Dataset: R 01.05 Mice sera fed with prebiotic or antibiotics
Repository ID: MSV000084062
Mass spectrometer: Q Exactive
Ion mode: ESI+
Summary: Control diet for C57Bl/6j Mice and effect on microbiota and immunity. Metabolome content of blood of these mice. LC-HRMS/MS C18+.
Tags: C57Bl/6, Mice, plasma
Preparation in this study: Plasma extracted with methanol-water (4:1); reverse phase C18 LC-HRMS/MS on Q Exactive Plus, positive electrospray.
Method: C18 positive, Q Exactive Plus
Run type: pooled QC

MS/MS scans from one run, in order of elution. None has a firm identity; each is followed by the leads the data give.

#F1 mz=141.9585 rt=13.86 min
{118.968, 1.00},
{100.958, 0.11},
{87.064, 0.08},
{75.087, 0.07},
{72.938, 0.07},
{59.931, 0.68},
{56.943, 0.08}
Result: Reads as inorganic or metal-containing ion.

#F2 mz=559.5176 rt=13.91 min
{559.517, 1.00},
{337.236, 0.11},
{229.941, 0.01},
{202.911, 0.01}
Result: The ion is C34H68N2NaO2+. This ion alone may not settle the call.

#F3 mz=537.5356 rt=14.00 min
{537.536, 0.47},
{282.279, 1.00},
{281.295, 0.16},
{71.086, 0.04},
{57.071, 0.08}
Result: [M+H]+ of C34H68N2O2; probably N-[2-(hexadecanoylamino)ethyl]hexadecanamide, CCCCCCCCCCCCCCCC(=O)NCCNC(=O)CCCCCCCCCCCCCCC or a near isomer. Likely class: Fatty Acyls.
Candidates for C34H68N2O2 [M+H]+, with the chance of each: N-[2-(hexadecanoylamino)ethyl]hexadecanamide, CCCCCCCCCCCCCCCC(=O)NCCNC(=O)CCCCCCCCCCCCCCC, p=0.70 | 2-hexyl-N-[2-(2-hexyldecanoylamino)ethyl]decanamide, CCCCCCCCC(CCCCCC)C(=O)NCCNC(=O)C(CCCCCC)CCCCCCCC, p=0.04 | something else, p=0.26

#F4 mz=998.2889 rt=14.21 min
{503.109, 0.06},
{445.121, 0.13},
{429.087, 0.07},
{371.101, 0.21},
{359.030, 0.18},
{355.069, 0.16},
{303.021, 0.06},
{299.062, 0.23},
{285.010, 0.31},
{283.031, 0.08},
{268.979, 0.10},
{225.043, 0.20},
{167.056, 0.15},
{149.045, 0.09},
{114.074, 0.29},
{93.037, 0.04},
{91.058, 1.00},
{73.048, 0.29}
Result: Reads as siloxane background ion.

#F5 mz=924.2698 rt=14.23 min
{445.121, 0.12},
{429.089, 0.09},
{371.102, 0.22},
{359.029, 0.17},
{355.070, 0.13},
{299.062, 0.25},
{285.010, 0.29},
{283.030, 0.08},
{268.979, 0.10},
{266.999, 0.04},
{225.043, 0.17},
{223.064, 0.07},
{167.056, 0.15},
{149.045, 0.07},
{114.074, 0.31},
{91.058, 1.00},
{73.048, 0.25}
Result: Reads as siloxane background ion.

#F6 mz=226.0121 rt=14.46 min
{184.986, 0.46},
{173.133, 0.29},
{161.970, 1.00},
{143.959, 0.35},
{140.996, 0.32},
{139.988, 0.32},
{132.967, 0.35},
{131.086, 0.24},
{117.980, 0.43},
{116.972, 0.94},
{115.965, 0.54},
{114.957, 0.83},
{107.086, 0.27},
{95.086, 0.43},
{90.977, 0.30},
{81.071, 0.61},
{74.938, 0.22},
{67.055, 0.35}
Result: Reads as inorganic or metal-containing ion.

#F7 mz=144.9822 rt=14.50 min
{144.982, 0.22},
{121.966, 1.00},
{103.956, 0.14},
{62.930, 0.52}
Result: Reads as inorganic or metal-containing ion.

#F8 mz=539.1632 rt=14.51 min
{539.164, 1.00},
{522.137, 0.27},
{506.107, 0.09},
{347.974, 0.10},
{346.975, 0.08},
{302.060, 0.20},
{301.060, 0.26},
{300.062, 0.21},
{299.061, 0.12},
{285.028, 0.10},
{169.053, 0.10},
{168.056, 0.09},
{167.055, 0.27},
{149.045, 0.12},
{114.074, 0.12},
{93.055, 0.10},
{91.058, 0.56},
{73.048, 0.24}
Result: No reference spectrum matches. No formula scored well.

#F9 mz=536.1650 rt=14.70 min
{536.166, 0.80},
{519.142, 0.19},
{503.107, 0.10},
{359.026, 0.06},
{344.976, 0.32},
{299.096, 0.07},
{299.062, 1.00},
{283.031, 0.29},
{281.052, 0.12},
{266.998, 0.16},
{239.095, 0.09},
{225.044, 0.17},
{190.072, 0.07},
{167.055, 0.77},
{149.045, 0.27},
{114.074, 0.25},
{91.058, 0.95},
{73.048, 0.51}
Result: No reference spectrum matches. No formula scored well. Precursor loses NH3 to 519.142.

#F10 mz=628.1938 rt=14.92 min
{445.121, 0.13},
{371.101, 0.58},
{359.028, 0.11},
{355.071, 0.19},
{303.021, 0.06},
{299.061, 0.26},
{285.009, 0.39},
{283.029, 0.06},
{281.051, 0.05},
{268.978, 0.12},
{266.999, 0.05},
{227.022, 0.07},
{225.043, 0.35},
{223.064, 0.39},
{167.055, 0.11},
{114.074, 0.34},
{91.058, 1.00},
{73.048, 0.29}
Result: Reads as siloxane background ion.

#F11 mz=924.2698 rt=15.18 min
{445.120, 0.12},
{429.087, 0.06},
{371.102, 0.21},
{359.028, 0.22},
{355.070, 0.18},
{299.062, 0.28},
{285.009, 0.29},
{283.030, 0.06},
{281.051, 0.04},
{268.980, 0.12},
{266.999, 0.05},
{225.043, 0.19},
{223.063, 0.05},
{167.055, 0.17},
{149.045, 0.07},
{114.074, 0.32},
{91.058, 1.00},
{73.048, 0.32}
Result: Reads as siloxane background ion.

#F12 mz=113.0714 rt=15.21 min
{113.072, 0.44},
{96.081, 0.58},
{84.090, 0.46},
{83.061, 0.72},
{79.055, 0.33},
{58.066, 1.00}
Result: Likely formula C5H8N2O ([M+H]+, ion C5H9N2O+). This scan alone may not settle the call.
Candidates for C5H8N2O [M+H]+, with the chance of each: 2H-pyrimidin-1-ylmethanol, OCN1C=CC=NC1, p=0.20 | something else, p=0.80

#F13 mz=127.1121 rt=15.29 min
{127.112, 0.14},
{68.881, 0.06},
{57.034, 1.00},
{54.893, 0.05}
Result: Ion formula probably C8H15O+.

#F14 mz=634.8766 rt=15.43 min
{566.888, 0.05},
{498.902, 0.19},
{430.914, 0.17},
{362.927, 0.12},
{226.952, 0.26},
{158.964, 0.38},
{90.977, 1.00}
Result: Reads as inorganic or metal-containing ion.

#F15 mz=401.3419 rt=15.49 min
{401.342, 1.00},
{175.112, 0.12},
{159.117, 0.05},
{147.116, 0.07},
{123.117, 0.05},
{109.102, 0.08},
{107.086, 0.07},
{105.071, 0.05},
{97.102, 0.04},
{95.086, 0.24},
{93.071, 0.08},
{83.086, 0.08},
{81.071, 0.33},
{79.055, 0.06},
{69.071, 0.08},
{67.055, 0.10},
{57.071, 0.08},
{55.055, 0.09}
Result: [M+H]+ of C27H44O2; a weak lead is 7-Oxocholesterol, CC(C)CCCC(C)C1CCC2C3C(=O)C=C4CC(O)CCC4(C)C3CCC12C or something close to it.
Candidates for C27H44O2 [M+H]+, with the chance of each: 7-Oxocholesterol, CC(C)CCCC(C)C1CCC2C3C(=O)C=C4CC(O)CCC4(C)C3CCC12C, p=0.24 | CCCCCCCCC1CCC2C3C(=O)C=C4CC(O)CCC4(C)C3CCC12C, p=0.06 | CC(C)CCCC(C)C1CCC2C3CC(O)=C4CC5OC5CC4(C)C3CCC12C, p=0.05 | CC(C)CCCC(C)C1CCC2C3C(=O)C=C4CCCC(O)C4(C)C3CCC12C, p=0.03 | CC(C)CCCC(C)C1CCC2C3CC(=O)C4=CC(O)CCC4(C)C3CCC12C (in silico), p=0.03 | something else, p=0.59

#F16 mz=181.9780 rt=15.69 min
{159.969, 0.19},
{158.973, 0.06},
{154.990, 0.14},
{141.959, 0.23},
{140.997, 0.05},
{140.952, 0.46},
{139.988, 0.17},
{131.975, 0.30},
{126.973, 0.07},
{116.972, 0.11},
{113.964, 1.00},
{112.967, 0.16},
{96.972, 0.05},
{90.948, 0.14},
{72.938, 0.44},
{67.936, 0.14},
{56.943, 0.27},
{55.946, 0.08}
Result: Reads as inorganic or metal-containing ion.

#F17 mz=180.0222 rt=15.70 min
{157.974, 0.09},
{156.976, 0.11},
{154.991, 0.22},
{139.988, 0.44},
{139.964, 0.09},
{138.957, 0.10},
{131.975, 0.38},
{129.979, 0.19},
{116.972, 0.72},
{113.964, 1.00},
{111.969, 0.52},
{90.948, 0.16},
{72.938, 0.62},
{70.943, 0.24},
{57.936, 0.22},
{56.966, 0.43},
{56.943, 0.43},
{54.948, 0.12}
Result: Reads as inorganic or metal-containing ion.

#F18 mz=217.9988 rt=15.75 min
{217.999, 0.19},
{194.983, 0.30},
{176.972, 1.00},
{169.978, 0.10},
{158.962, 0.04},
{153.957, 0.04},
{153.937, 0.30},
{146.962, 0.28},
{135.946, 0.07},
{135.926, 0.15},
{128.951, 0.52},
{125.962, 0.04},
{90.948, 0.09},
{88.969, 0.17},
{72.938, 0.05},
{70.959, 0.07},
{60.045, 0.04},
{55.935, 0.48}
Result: Reads as inorganic or metal-containing ion.

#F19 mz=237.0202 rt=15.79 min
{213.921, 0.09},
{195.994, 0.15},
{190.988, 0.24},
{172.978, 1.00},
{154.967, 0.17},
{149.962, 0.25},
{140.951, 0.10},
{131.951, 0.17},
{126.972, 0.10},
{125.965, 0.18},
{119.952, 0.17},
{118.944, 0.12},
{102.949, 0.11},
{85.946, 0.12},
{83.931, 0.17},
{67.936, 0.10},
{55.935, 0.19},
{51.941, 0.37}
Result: Reads as inorganic or metal-containing ion.

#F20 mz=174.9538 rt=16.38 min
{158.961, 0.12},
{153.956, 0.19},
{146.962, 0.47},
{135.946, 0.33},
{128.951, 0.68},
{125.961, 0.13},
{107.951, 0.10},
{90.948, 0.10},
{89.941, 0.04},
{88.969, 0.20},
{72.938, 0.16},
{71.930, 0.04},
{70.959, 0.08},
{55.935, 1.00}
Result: Reads as inorganic or metal-containing ion.

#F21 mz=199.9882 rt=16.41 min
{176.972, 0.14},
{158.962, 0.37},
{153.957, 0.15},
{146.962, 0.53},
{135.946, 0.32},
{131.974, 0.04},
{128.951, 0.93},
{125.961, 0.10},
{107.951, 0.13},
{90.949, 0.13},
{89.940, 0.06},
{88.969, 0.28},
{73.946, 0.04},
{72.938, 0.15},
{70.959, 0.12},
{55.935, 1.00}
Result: Reads as inorganic or metal-containing ion.

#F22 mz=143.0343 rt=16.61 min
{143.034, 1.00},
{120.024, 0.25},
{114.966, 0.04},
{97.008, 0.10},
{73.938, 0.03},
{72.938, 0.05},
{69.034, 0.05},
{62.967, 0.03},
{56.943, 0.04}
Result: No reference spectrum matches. No formula scored well. Precursor loses C2H2O3 to 69.034.

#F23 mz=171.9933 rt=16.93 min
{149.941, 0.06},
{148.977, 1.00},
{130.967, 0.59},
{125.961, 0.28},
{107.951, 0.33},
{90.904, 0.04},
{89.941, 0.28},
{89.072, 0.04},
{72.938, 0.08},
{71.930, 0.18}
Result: Reads as inorganic or metal-containing ion.

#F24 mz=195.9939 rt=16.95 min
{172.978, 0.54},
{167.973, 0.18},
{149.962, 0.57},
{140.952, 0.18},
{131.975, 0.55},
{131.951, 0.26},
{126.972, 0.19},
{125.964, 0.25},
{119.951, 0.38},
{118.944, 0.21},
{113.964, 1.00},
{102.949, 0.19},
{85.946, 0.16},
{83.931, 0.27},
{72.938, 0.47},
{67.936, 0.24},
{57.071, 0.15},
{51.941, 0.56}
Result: Reads as inorganic or metal-containing ion.
